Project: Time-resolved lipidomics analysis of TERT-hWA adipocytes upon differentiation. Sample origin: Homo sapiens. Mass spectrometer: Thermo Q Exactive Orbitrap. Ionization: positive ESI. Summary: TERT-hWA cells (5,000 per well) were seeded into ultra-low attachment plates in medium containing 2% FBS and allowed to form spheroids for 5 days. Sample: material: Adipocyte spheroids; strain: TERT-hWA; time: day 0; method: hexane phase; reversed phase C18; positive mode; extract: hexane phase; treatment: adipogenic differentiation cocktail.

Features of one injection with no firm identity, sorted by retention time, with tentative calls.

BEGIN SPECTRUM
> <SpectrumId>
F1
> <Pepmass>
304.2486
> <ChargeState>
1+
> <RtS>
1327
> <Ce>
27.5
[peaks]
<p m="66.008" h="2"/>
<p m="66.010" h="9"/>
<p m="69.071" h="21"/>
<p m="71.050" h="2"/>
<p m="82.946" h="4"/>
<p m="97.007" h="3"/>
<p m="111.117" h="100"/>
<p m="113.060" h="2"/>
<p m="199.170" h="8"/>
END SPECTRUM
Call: [M+NH4]+ of C16H30O4, probably 2,2,4-Trimethyl-1,3-pentadienol diisobutyrate, CC(C)C(=O)OCC(C)(C)C(OC(=O)C(C)C)C(C)C. Class: Carboxylic acids and derivatives. Estimated probability 0.87.
Peak assignments: 69.071: C5H9+ | 111.117: C8H15+ | 199.170: C12H23O2+
Chance of each structure for C16H30O4 [M+NH4]+: 2,2,4-Trimethyl-1,3-pentadienol diisobutyrate, CC(C)C(=O)OCC(C)(C)C(OC(=O)C(C)C)C(C)C, p=87% | (3-butanoyloxy-2,2,4-trimethylpentyl) butanoate, CCCC(=O)OCC(C)(C)C(OC(=O)CCC)C(C)C, p=4% | other, p=9%

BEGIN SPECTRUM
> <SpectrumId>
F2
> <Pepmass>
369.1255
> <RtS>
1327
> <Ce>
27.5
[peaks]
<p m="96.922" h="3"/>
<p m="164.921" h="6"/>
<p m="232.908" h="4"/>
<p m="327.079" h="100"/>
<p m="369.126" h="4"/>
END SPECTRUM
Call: Tentatively 2-Isopropylphenyl diphenyl phosphate, CC(C)c1ccccc1OP(=O)(Oc1ccccc1)Oc1ccccc1 (C21H21O4P, [M+H]+). Class: Organic phosphoric acids and derivatives. Estimated probability 0.57.
Peak assignments: 327.079: C18H16O4P+ loss of C3H6 | 369.126: precursor
Chance of each structure for C21H21O4P [M+H]+: 2-Isopropylphenyl diphenyl phosphate, CC(C)c1ccccc1OP(=O)(Oc1ccccc1)Oc1ccccc1, p=57% | diphenyl (4-propan-2-ylphenyl) phosphate, CC(C)c1ccc(OP(=O)(Oc2ccccc2)Oc2ccccc2)cc1, p=16% | other, p=27%

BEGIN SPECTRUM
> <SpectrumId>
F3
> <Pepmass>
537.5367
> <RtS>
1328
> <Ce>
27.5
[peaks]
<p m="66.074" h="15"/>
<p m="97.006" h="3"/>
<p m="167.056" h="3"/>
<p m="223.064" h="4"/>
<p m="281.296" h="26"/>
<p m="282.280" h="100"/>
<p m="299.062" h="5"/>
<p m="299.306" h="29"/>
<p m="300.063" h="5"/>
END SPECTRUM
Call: Likely N-[2-(hexadecanoylamino)ethyl]hexadecanamide, CCCCCCCCCCCCCCCC(=O)NCCNC(=O)CCCCCCCCCCCCCCC or a close isomer (C34H68N2O2, [M+H]+). Class: Fatty Acyls. Estimated probability 0.72.
Peak assignments: 281.296: C18H37N2+ | 282.280: C18H36NO+ | 299.306: C18H39N2O+
Chance of each structure for C34H68N2O2 [M+H]+: N-[2-(hexadecanoylamino)ethyl]hexadecanamide, CCCCCCCCCCCCCCCC(=O)NCCNC(=O)CCCCCCCCCCCCCCC, p=72% | 2-hexyl-N-[2-(2-hexyldecanoylamino)ethyl]decanamide, CCCCCCCCC(CCCCCC)C(=O)NCCNC(=O)C(CCCCCC)CCCCCCCC, p=4% | other, p=24%

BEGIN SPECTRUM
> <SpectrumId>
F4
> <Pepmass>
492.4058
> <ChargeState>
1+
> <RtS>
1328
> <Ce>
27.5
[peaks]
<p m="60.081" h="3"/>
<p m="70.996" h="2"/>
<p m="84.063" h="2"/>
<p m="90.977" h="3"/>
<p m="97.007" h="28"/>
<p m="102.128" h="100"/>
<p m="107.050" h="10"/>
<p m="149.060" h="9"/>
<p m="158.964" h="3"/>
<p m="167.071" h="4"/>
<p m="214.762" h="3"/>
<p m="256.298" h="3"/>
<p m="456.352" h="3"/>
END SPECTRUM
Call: Ion formula probably C30H54NO4+. Estimated probability 0.88.
Peak assignments: 107.050: C7H7O+ | 149.060: C9H9O2+

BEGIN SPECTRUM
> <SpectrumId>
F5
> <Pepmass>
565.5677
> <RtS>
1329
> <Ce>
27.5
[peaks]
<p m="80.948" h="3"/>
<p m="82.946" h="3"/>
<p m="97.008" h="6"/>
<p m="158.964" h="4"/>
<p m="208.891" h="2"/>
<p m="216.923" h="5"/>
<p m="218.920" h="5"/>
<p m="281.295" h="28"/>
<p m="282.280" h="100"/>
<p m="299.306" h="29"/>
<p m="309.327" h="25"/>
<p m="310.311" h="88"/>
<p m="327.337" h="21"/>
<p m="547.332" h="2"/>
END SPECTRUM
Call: Likely N-[2-(hexadecanoylamino)ethyl]octadecanamide, CCCCCCCCCCCCCCCCCC(=O)NCCNC(=O)CCCCCCCCCCCCCCC or a close isomer (C36H72N2O2, [M+H]+). Class: Fatty Acyls. Estimated probability 0.73.
Peak assignments: 281.295: C18H37N2+ | 282.280: C18H36NO+ | 299.306: C18H39N2O+ | 309.327: C20H41N2+ | 310.311: C20H40NO+ | 327.337: C20H43N2O+
Chance of each structure for C36H72N2O2 [M+H]+: N-[2-(hexadecanoylamino)ethyl]octadecanamide, CCCCCCCCCCCCCCCCCC(=O)NCCNC(=O)CCCCCCCCCCCCCCC, p=73% | other, p=27%

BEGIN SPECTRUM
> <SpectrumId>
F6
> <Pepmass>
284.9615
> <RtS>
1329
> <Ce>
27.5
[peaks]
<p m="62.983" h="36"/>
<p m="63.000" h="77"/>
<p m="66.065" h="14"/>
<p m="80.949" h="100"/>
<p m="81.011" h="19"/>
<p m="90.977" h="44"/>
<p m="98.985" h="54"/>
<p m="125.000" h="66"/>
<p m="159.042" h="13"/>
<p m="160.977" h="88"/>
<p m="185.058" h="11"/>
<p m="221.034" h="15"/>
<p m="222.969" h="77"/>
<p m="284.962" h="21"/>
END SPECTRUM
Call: [M+H]+ of C6H12Cl3O4P: Tris(2-chloroethyl) phosphate, O=P(OCCCl)(OCCCl)OCCCl. Class: Organic phosphoric acids and derivatives. Estimated probability 0.99.
Chance of each structure for C6H12Cl3O4P [M+H]+: Tris(2-chloroethyl) phosphate, O=P(OCCCl)(OCCCl)OCCCl, p=99% | other, p=1%

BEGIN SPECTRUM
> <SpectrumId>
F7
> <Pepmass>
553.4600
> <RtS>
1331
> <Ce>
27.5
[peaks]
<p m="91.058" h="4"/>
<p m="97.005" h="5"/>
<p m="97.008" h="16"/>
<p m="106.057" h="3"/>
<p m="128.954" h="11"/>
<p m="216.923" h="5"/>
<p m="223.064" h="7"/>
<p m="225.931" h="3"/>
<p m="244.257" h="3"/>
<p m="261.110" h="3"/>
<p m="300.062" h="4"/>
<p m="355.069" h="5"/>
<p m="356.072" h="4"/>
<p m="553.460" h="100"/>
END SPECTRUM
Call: The ion is C35H62NaO3+. This ion alone may not settle the call.

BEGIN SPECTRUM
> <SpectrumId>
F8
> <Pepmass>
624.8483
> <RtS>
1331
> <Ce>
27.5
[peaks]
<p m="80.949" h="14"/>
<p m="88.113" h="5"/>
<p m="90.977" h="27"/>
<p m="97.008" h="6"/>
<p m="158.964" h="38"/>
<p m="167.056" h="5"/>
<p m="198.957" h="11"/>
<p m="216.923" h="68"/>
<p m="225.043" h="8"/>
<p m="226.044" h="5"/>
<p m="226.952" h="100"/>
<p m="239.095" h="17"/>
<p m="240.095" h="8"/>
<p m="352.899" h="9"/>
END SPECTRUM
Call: Reads as inorganic or metal-containing ion. Estimated probability 0.80.

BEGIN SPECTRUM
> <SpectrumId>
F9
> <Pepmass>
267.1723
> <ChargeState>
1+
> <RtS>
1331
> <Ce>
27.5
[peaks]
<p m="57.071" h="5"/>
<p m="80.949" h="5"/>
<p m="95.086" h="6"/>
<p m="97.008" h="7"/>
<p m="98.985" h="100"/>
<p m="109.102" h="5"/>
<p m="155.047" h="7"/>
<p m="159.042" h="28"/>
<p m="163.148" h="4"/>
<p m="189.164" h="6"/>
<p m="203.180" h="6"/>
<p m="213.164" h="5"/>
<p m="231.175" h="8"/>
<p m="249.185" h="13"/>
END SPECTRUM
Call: Tentatively Tributyl phosphate, CCCCOP(=O)(OCCCC)OCCCC (C12H27O4P, [M+H]+). Class: Organic phosphoric acids and derivatives. A better scan would help confirm this. Estimated probability 0.55. The spectrum may be mixed.
Peak assignments: 57.071: C4H9+ | 95.086: C7H11+ | 98.985: H4O4P+ | 109.102: C8H13+ | 155.047: C4H12O4P+ | 163.148: C12H19+
Chance of each structure for C12H27O4P [M+H]+: Tributyl phosphate, CCCCOP(=O)(OCCCC)OCCCC, p=55% | Triisobutyl phosphate, CC(C)COP(=O)(OCC(C)C)OCC(C)C, p=5% | other, p=40%

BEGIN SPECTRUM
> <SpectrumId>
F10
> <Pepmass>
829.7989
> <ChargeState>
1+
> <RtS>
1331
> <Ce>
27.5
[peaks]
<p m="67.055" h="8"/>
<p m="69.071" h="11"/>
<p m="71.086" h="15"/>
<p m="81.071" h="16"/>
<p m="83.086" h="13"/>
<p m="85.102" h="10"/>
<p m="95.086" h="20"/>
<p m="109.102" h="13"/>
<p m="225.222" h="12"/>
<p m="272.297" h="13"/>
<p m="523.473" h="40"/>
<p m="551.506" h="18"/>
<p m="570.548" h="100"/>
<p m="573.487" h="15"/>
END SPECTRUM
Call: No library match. No confident formula. Fragments with one fitting formula: 109.102 C8H13+, 95.086 C7H11+, 81.071 C6H9+.

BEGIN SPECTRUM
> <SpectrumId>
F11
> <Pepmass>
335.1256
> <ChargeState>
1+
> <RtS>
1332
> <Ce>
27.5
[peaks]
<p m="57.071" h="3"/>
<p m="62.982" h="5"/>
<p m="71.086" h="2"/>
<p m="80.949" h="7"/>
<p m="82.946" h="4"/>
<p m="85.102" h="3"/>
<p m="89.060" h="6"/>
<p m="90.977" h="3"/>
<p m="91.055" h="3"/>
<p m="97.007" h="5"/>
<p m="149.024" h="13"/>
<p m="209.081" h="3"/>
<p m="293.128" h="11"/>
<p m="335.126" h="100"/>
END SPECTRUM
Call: The ion is C19H20NaO4+. This ion alone may not settle the call.

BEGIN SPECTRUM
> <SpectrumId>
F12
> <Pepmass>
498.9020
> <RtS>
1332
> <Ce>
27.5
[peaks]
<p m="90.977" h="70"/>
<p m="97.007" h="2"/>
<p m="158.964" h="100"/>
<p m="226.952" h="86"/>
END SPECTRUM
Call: Reads as salt cluster ion (C7H3O10F6Na6+). Estimated probability 0.96.

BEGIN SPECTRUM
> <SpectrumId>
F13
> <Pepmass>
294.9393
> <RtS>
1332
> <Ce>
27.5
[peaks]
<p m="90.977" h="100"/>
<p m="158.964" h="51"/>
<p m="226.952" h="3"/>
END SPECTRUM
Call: Reads as inorganic or metal-containing ion. Estimated probability 0.80.

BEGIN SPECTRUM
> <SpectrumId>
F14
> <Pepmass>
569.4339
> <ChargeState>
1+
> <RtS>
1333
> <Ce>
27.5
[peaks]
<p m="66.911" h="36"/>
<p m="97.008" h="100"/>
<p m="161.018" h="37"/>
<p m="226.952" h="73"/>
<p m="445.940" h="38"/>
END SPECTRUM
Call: The ion is C35H62KO3+. This ion alone may not settle the call. Some main peaks are unassigned, so the spectrum may be mixed.

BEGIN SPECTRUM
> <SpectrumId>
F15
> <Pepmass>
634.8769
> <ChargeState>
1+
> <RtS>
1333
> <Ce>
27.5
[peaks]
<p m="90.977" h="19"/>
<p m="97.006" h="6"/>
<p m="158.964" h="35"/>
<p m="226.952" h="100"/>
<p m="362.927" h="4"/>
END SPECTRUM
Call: Reads as inorganic or metal-containing ion. Estimated probability 0.80.

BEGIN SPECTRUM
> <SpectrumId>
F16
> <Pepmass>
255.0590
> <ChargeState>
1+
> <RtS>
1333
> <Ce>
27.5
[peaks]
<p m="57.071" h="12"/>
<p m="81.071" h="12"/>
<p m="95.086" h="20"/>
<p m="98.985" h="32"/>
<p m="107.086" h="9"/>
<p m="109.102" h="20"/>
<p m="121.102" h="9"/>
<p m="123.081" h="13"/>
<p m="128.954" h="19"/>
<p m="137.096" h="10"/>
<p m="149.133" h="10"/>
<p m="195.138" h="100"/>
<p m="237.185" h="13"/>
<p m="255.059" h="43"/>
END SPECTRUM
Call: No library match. No confident formula. The spectrum may be mixed.

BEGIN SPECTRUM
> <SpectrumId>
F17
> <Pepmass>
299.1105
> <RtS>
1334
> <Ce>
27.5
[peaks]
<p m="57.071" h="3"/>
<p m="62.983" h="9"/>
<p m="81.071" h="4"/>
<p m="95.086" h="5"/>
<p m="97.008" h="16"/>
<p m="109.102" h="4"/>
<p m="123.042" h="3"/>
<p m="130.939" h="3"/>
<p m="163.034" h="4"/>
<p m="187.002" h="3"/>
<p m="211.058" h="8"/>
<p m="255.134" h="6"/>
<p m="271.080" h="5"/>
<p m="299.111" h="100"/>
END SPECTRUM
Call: The ion is C12H20NaO7+. The spectrum may be mixed.

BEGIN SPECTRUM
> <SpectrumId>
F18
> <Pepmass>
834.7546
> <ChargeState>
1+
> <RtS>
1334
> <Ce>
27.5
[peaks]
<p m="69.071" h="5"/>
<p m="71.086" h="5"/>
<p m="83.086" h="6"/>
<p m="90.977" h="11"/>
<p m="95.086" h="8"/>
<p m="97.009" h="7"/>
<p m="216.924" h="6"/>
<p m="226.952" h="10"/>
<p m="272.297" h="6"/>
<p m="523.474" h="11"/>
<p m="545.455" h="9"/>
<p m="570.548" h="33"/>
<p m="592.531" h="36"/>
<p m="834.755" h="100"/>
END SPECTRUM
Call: Ion formula probably C52H100NO6+. Estimated probability 0.58.
Peak assignments: 69.071: C5H9+ | 71.086: C5H11+ | 83.086: C6H11+ | 95.086: C7H11+ | 523.474: C33H63O4+ | 570.548: C35H72NO4+ | 592.531: C37H70NO4+ | 834.755: precursor

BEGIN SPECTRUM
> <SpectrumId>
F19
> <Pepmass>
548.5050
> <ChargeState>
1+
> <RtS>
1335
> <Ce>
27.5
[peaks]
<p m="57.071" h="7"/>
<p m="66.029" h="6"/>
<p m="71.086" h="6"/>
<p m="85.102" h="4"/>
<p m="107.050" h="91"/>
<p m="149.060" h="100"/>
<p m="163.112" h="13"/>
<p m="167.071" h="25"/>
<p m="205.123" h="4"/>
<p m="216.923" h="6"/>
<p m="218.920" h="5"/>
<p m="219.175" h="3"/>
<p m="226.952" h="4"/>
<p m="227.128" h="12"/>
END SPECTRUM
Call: Likely Irganox 1076, CCCCCCCCCCCCCCCCCCOC(=O)CCc1cc(C(C)(C)C)c(O)c(C(C)(C)C)c1 or a close isomer (C35H62O3, [M+NH4]+). Class: Fatty Acyls. Estimated probability 0.83.
Peak assignments: 57.071: C4H9+ | 71.086: C5H11+ | 85.102: C6H13+ | 107.050: C7H7O+ | 149.060: C9H9O2+ | 163.112: C11H15O+ | 167.071: C9H11O3+ | 205.123: C13H17O2+
Chance of each structure for C35H62O3 [M+NH4]+: Irganox 1076, CCCCCCCCCCCCCCCCCCOC(=O)CCc1cc(C(C)(C)C)c(O)c(C(C)(C)C)c1, p=83% | other, p=17%

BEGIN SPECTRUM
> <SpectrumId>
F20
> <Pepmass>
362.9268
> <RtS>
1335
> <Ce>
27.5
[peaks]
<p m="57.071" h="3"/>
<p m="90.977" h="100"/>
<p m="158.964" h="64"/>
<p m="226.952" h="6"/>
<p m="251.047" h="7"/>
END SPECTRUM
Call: Reads as salt cluster ion (C5H5O10Na6+). Estimated probability 0.94.

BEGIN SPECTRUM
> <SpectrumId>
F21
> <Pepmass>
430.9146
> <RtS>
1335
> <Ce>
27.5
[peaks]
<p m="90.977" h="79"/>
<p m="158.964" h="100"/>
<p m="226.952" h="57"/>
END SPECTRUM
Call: Reads as salt cluster ion (C6H6O12Na7+). Estimated probability 0.84.

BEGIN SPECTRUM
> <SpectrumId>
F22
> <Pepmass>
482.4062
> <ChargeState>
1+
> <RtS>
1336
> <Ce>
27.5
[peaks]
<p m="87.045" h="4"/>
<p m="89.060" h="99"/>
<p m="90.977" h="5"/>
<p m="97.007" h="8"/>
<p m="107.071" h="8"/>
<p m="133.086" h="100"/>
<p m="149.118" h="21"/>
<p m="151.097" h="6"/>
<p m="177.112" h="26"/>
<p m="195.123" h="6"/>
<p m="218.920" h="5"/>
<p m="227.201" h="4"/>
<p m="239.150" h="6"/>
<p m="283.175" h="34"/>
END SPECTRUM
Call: Likely formula C25H52O7 ([M+NH4]+, ion C25H56NO7+). Class: Organooxygen compounds. Estimated probability 0.90.
Peak assignments: 107.071: C4H11O3+ | 149.118: C7H17O3+ | 151.097: C6H15O4+ | 195.123: C8H19O5+ | 239.150: C10H23O6+ | 283.175: C12H27O7+
Chance of each structure for C25H52O7 [M+NH4]+: CCCCCCCCCCCCCOCCOCCOCCOCCOCCOCCO, p=27% | CCCCCCCCCCCC(C)OCCOCCOCCOCCOCCOCCO (in silico), p=8% | other, p=65%

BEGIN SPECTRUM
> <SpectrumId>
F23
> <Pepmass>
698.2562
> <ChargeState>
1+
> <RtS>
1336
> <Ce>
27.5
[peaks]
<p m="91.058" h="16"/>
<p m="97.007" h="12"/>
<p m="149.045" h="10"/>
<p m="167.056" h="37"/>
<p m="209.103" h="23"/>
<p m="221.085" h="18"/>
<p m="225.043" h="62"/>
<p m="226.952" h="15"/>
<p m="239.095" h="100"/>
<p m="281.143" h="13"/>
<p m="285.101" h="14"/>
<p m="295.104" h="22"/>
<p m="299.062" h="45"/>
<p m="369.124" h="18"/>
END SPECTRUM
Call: Reads as siloxane background ion. Estimated probability 0.95.

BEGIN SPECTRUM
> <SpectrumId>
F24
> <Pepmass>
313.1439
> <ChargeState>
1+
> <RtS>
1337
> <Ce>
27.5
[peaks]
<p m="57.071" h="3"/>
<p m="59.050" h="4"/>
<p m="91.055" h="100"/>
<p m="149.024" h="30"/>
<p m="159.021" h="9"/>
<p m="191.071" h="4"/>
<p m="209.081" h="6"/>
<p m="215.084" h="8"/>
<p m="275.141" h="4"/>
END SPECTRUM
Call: Likely Benzyl butyl phthalate, CCCCOC(=O)c1ccccc1C(=O)OCc1ccccc1 or a close isomer (C19H20O4, [M+H]+). Class: Benzene and substituted derivatives. Estimated probability 0.83.
Peak assignments: 59.050: C3H7O+ | 91.055: C7H7+ | 149.024: C8H5O3+ | 191.071: C11H11O3+ | 209.081: C11H13O4+
Chance of each structure for C19H20O4 [M+H]+: Benzyl butyl phthalate, CCCCOC(=O)c1ccccc1C(=O)OCc1ccccc1, p=83% | other, p=17%

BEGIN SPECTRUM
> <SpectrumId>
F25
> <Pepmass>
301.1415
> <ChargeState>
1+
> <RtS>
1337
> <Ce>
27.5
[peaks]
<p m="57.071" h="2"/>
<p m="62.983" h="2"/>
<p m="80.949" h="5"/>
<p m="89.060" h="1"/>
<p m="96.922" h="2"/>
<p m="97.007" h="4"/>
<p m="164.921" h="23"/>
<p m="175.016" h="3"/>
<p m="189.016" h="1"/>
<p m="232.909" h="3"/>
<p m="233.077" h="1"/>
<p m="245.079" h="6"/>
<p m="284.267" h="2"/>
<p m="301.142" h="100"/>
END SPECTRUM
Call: Ion formula probably C16H22NaO4+. A better scan would help confirm this.

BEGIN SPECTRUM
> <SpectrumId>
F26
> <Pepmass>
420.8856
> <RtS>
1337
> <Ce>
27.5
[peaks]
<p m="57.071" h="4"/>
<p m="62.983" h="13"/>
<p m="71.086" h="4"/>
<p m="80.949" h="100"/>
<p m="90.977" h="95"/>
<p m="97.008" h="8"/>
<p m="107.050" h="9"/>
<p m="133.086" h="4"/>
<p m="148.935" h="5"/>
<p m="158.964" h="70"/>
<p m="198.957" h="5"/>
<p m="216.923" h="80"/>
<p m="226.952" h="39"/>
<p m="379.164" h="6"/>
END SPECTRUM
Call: Reads as inorganic or metal-containing ion. Estimated probability 0.80.

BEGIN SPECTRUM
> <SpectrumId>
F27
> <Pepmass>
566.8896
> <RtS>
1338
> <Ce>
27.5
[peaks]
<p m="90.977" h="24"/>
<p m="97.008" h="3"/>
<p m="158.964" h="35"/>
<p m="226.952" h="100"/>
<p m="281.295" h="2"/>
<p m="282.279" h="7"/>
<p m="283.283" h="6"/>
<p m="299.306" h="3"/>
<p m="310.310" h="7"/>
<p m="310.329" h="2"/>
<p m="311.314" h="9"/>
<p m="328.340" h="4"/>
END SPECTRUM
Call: Reads as salt cluster ion (C8O8F12Na5+). Estimated probability 0.82.

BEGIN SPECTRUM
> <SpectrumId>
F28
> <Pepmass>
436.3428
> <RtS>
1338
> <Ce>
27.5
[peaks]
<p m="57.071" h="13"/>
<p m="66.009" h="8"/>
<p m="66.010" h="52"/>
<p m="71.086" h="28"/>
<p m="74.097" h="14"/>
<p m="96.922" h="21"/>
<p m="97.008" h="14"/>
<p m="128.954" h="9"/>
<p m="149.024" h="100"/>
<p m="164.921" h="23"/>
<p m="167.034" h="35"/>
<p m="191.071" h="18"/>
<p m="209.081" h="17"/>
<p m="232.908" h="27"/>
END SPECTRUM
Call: [M+NH4]+ of C26H42O4; a weak lead is Diisononyl phthalate, CC(C)CCCCCCOC(=O)c1ccccc1C(=O)OCCCCCCC(C)C or something close to it. Class: Benzene and substituted derivatives. Estimated probability 0.60.
Peak assignments: 57.071: C4H9+ | 66.010: C4H2O+• | 71.086: C5H11+ | 149.024: C8H5O3+ | 167.034: C8H7O4+ | 191.071: C11H11O3+ | 209.081: C11H13O4+
Chance of each structure for C26H42O4 [M+NH4]+: Diisononyl phthalate, CC(C)CCCCCCOC(=O)c1ccccc1C(=O)OCCCCCCC(C)C, p=29% | Dinonyl phthalate, CCCCCCCCCOC(=O)c1ccccc1C(=O)OCCCCCCCCC, p=3% | other, p=68%

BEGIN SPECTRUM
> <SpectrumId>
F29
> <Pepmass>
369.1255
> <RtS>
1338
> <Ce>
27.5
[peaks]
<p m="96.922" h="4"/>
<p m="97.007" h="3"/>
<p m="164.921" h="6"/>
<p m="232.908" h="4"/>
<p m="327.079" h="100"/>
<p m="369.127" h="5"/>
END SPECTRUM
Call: Tentatively 2-Isopropylphenyl diphenyl phosphate, CC(C)c1ccccc1OP(=O)(Oc1ccccc1)Oc1ccccc1 (C21H21O4P, [M+H]+). Class: Organic phosphoric acids and derivatives. Estimated probability 0.57.
Peak assignments: 327.079: C18H16O4P+ loss of C3H6 | 369.127: precursor
Chance of each structure for C21H21O4P [M+H]+: 2-Isopropylphenyl diphenyl phosphate, CC(C)c1ccccc1OP(=O)(Oc1ccccc1)Oc1ccccc1, p=57% | diphenyl (4-propan-2-ylphenyl) phosphate, CC(C)c1ccc(OP(=O)(Oc2ccccc2)Oc2ccccc2)cc1, p=16% | other, p=27%
